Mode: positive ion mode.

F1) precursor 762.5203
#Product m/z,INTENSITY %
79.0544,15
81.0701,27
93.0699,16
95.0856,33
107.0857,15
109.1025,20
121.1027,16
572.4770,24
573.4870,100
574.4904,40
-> By mass alone: 107.0857 C8H11+, 95.0856 C7H11+, 93.0699 C7H9+, 81.0701 C6H9+, 79.0544 C6H7+. Formula: undetermined. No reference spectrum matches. RT = 364 s

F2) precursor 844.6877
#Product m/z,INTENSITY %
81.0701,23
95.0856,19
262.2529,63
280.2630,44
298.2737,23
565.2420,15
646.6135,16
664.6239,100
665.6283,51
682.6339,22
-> A weak lead: HexCer 42:1;O4, C48H93NO10, [M+H]+. (p = 0.60). RT = 358 s.
Peak formulas, by exact mass: 81.0701 = C6H9+; 95.0856 = C7H11+; 262.2529 = C18H32N+; 280.2630 = C18H34NO+; 298.2737 = C18H36NO2+; 646.6135 = C42H80NO3+; 664.6239 = C42H82NO4+; 682.6339 = C42H84NO5+

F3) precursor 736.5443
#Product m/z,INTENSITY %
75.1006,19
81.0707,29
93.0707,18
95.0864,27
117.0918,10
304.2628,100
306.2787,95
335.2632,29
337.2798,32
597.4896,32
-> By mass alone: 117.0918 C6H13O2+, 95.0864 C7H11+, 93.0707 C7H9+, 81.0707 C6H9+. Formula: undetermined. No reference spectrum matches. RT = 357 s

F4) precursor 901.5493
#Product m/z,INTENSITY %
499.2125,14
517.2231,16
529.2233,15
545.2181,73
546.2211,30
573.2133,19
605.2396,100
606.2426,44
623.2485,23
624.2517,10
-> Likely formula C55H72N4O7 ([M+H]+, ion C55H73N4O7+). Class: Tetrapyrroles and derivatives. (p = 0.80). RT = 368 s.
Peak formulas, by exact mass: 545.2181 = C33H29N4O4+; 573.2133 = C34H29N4O5+; 605.2396 = C35H33N4O6+; 623.2485 = C35H35N4O7+
Ranked candidates for C55H72N4O7 [M+H]+: C=Cc1c(C)c2cc3nc(c4c5[nH]c(cc6nc(cc1[nH]2)C(C=O)=C6CC)c(C)c5C(=O)C4(O)C(=O)OC)C(CCC(=O)OCC=C(C)CCCC(C)CCCC(C)CCCC(C)C)C3C (30%); other (70%)

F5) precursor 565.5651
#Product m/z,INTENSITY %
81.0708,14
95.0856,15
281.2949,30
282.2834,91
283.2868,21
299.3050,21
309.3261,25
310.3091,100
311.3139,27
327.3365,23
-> Likely N-[2-(hexadecanoylamino)ethyl]octadecanamide, CCCCCCCCCCCCCCCCCC(=O)NCCNC(=O)CCCCCCCCCCCCCCC or a close isomer (C36H72N2O2, [M+H]+). Class: Fatty Acyls. (p = 0.75). RT = 365 s.
Peak formulas, by exact mass: 81.0708 = C6H9+; 95.0856 = C7H11+; 281.2949 = C18H37N2+; 299.3050 = C18H39N2O+; 309.3261 = C20H41N2+; 310.3091 = C20H40NO+; 327.3365 = C20H43N2O+
Ranked candidates for C36H72N2O2 [M+H]+: N-[2-(hexadecanoylamino)ethyl]octadecanamide, CCCCCCCCCCCCCCCCCC(=O)NCCNC(=O)CCCCCCCCCCCCCCC (75%); other (25%)

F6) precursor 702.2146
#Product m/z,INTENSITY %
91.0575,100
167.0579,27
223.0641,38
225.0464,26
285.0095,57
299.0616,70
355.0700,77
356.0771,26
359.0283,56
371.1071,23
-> Likely siloxane background ion. (p = 0.95). RT = 365 s

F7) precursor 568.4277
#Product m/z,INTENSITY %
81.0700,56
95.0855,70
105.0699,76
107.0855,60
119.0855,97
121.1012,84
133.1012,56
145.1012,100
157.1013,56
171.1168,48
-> By mass alone: 171.1168 C13H15+, 157.1013 C12H13+, 145.1012 C11H13+, 133.1012 C10H13+, 121.1012 C9H13+, 119.0855 C9H11+, 107.0855 C8H11+, 105.0699 C8H9+, 95.0855 C7H11+, 81.0700 C6H9+. Formula candidates: C36H59NO2P+, score 0.10. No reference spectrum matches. RT = 368 s

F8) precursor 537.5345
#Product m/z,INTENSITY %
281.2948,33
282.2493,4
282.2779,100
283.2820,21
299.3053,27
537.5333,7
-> Tentatively N-[2-(hexadecanoylamino)ethyl]hexadecanamide, CCCCCCCCCCCCCCCC(=O)NCCNC(=O)CCCCCCCCCCCCCCC or a related isomer (C34H68N2O2, [M+H]+). Class: Fatty Acyls. (p = 0.68). RT = 363 s.
Peak formulas, by exact mass: 281.2948 = C18H37N2+; 282.2779 = C18H36NO+; 299.3053 = C18H39N2O+; 537.5333 = precursor
Ranked candidates for C34H68N2O2 [M+H]+: N-[2-(hexadecanoylamino)ethyl]hexadecanamide, CCCCCCCCCCCCCCCC(=O)NCCNC(=O)CCCCCCCCCCCCCCC (68%); other (32%)

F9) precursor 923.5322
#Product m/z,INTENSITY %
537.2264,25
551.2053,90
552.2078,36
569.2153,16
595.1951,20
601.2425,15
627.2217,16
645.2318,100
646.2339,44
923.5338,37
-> Likely formula C55H72N4O7 ([M+Na]+, ion C55H72N4NaO7+). Class: Tetrapyrroles and derivatives. Another ion of the same compound would help confirm this. (p = 0.73). RT = 369 s.
Peak formulas, by exact mass: 595.1951 = C34H28N4NaO5+; 627.2217 = C35H32N4NaO6+; 923.5338 = precursor

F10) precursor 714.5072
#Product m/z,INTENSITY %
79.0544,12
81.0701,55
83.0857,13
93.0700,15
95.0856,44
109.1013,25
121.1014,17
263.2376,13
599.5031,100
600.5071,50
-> Best ion formula, uncertain: C39H73NO8P+. (p = 0.83). RT = 359 s.
Peak formulas, by exact mass: 79.0544 = C6H7+; 81.0701 = C6H9+; 83.0857 = C6H11+; 93.0700 = C7H9+; 95.0856 = C7H11+; 109.1013 = C8H13+; 121.1014 = C9H13+; 263.2376 = C18H31O+

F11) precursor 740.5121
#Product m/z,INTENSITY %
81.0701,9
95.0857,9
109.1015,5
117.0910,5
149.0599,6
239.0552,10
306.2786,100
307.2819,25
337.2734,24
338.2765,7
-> By mass alone: 95.0857 C7H11+, 81.0701 C6H9+. Formula: undetermined. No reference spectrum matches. RT = 366 s

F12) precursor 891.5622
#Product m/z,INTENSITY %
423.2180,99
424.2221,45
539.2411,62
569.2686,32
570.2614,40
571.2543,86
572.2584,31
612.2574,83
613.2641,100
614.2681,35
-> Formula: undetermined. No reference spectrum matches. RT = 368 s

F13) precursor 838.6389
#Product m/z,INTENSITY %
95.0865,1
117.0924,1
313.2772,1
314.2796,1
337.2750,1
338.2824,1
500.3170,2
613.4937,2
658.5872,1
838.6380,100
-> Probably HexCer 40:1;O4, C46H89NO10, as [M+Na]+. Another ion of the same compound would help confirm this. (p = 0.79). RT = 359 s.
Peak formulas, by exact mass: 95.0865 = C7H11+; 313.2772 = C22H35N+•; 337.2750 = C21H37O3+; 500.3170 = C24H47NNaO8+; 838.6380 = precursor

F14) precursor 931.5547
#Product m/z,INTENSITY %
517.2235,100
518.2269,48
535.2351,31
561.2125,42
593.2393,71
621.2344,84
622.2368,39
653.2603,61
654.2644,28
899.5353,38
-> Formula: undetermined. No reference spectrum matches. RT = 363 s

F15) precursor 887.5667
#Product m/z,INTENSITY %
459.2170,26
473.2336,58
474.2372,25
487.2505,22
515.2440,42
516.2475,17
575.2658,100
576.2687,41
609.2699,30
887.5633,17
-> Best ion formula, uncertain: C55H75N4O6+. (p = 0.68). RT = 366 s.
Peak formulas, by exact mass: 575.2658 = C35H35N4O4+; 609.2699 = C35H37N4O6+; 887.5633 = precursor

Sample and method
Organism: Zea mays with Bacillus subtilis
Acquired on: Q-Exactive
Preparation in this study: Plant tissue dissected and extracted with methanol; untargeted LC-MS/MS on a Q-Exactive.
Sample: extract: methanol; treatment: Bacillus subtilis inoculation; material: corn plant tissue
Data set: Corn-Bacillus Interaction V
